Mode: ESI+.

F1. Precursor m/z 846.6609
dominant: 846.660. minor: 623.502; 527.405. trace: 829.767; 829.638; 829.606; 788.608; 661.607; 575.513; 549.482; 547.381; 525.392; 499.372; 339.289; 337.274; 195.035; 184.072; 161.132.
Mass differences fit NH3 to 829.638. Fragments with one fitting formula: 161.132 C12H17+. No confident formula. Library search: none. Retention 552 s.

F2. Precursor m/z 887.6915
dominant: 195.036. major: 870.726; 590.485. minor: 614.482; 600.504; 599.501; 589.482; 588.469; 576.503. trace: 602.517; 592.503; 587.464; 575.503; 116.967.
Tentative composition C57H92NO6+. The selected precursor is its M+1 isotope peak. Retention 553 s.

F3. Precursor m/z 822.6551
dominant: 822.661 [precursor]. minor: 599.503 [C39H67O4+]; 527.411 [C34H55O4+]. trace: 805.690; 805.657; 805.625; 804.722; 764.609; 762.635; 760.551; 680.589; 633.593 [C45H77O+]; 549.476; 525.395 [C34H53O4+]; 523.376 [C34H51O4+]; 502.499 [C34H64NO+]; 264.268 [C18H34N+]; 161.136.
Likely formula C52H84O6 ([M+NH4]+, ion C52H88NO6+). (p = 0.83). Retention 554 s.

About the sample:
Organism: Homo sapiens
Sample metadata: method: positive mode QTOF; clinical group: bipolar disorder (type I); material: fasted plasma
Data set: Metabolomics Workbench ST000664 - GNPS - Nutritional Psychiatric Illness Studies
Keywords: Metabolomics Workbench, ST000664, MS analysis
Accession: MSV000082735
